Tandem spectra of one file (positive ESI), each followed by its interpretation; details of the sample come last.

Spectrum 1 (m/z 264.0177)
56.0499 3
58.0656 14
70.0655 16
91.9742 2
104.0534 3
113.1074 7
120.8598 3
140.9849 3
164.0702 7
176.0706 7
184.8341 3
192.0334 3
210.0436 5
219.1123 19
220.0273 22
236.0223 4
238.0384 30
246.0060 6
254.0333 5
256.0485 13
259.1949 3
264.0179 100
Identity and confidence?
Neutral losses: CO to 236.0223, CO2 to 220.0273. By mass alone: 70.0655 C4H8N+, 58.0656 C3H8N+, 56.0499 C3H6N+. Often a marker: 70.0655 (proline immonium); isomers are possible. It comes off at 1.6 min.

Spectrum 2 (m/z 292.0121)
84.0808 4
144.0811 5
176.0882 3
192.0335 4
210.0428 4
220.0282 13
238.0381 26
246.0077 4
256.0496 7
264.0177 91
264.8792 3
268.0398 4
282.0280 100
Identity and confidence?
Likely metal adduct ion. Confidence 0.54. It comes off at 1.6 min.

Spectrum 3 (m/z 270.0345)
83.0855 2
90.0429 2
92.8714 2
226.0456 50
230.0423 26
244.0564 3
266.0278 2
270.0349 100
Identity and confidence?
Neutral losses: CO2 to 226.0456. Tentative formulas, best first: C5H14NNaO8P+, score 0.22. It comes off at 1.6 min.

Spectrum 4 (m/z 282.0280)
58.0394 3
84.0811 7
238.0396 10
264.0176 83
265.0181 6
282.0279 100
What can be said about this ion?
Neutral losses: H2O to 264.0176, CO2 to 238.0396. By mass alone: 84.0811 C5H10N+. It comes off at 1.6 min.

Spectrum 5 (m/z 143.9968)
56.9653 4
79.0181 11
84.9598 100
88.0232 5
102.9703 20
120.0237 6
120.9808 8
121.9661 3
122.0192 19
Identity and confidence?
Likely inorganic or metal-containing ion. This scan alone may not settle the call. Confidence 0.78. It comes off at 1.6 min.

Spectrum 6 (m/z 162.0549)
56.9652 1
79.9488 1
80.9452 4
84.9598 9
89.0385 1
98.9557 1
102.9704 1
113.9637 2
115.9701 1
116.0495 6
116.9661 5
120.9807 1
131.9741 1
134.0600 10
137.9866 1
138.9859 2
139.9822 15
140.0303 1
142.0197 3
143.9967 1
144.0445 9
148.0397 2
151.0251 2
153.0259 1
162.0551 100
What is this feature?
Likely formula C9H7NO2 ([M+H]+, ion C9H8NO2+). It comes off at 1.6 min.

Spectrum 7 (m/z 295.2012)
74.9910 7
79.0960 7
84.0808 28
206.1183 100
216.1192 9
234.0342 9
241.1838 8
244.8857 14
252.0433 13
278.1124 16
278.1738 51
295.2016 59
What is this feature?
Ion formula C16H27N2O3+; adduct and structure open. This scan alone may not settle the call. Confidence 0.97. It comes off at 1.7 min.
Peaks:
- 84.0808: C5H10N+
- 206.1183: C12H16NO2+
- 278.1738: C16H24NO3+
- 295.2016: precursor

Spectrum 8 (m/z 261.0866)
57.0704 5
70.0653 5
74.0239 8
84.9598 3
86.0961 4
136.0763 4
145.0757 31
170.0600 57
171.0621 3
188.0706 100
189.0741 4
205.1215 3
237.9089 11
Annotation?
[M+H]+ of C13H12N2O4, probably O=C(O)C1Cc2c([nH]c3ccccc23)C(C(=O)O)N1. Confidence 0.72. It comes off at 1.7 min.
Peaks:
- 70.0653: C4H8N+
- 74.0239: C2H4NO2+
- 145.0757: C9H9N2+
- 170.0600: C11H8NO+
- 188.0706: C11H10NO2+
Possible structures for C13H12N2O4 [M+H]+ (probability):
- O=C(O)C1Cc2c([nH]c3ccccc23)C(C(=O)O)N1: 72%
- other: 28%

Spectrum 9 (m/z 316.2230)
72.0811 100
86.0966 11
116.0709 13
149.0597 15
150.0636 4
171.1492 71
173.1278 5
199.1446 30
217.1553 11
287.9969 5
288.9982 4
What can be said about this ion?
[M+H]+ of C15H29N3O4; probably CC(C)C(N)C(=O)NC(C(=O)NC(C(=O)O)C(C)C)C(C)C or a near isomer. Confidence 0.70. It comes off at 1.7 min.
Peaks:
- 72.0811: C4H10N+
- 86.0966: C5H12N+
- 116.0709: C5H10NO2+
- 149.0597: C9H9O2+
- 171.1492: C9H19N2O+
- 173.1278: C8H17N2O2+
- 199.1446: C10H19N2O2+
- 217.1553: C10H21N2O3+
Possible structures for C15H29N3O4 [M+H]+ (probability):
- CC(C)C(N)C(=O)NC(C(=O)NC(C(=O)O)C(C)C)C(C)C: 70%
- other: 30%

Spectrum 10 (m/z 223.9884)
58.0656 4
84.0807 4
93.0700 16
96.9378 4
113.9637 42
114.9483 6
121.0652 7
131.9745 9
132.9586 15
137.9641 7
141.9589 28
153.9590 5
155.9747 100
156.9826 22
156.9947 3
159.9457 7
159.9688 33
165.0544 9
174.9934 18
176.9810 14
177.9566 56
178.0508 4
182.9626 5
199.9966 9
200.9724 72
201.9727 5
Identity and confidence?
Likely inorganic or metal-containing ion. Confidence 0.80. It comes off at 1.7 min.

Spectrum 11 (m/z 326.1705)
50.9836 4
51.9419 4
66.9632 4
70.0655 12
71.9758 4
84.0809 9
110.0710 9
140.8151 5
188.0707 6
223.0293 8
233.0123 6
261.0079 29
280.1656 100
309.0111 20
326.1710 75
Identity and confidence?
Tentative composition C15H24N3O5+. Confidence 0.66. It comes off at 1.7 min.
Peaks:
- 70.0655: C4H8N+
- 84.0809: C5H10N+
- 110.0710: C5H8N3+
- 280.1656: C14H22N3O3+
- 326.1710: precursor
Possible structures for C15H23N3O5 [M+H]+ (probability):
- O=C(O)CCCCCCCC(=O)NC(Cc1cnc[nH]1)C(=O)O (in silico): 20%
- other: 80%

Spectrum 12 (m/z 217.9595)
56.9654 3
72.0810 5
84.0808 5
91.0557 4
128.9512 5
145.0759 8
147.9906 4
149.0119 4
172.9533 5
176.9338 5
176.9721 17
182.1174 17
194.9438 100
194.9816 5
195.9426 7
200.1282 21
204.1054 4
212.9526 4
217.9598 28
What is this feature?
Likely inorganic or metal-containing ion. This scan alone may not settle the call. Confidence 0.78. It comes off at 1.7 min.

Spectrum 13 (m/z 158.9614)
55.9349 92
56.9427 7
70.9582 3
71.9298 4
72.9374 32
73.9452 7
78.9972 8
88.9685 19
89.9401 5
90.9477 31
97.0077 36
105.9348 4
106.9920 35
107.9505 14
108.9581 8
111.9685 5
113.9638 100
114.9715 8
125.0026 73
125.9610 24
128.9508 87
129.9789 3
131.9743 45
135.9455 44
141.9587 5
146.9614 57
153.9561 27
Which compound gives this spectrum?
Likely inorganic or metal-containing ion. Confidence 0.80. It comes off at 1.7 min.

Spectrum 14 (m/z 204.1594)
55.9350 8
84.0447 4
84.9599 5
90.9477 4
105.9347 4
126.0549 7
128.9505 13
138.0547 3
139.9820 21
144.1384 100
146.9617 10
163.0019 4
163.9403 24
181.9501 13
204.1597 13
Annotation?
Tentative composition C10H22NO3+. Confidence 0.78. It comes off at 1.7 min.
Peaks:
- 84.0447: C4H6NO+
- 144.1384: C8H18NO+
- 204.1597: precursor

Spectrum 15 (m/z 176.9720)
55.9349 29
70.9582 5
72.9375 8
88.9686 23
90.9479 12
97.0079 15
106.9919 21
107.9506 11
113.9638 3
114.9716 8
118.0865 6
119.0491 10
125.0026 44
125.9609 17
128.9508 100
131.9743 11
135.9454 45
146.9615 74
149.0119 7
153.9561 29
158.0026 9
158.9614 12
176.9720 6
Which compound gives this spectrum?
Likely inorganic or metal-containing ion. Confidence 0.80. It comes off at 1.7 min.

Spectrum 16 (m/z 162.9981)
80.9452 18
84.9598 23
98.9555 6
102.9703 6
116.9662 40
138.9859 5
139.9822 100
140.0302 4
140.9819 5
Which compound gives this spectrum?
Likely inorganic or metal-containing ion. Confidence 0.80. It comes off at 1.8 min.

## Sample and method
Species: Mus musculus
MS platform: Q Exactive
Preparation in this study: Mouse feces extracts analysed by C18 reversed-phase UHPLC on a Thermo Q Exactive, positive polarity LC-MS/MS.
Material: feces
Genotype: Fpr1 knockout
Medium: normal chow diet
Data set: SEED - Fpr1
Keywords: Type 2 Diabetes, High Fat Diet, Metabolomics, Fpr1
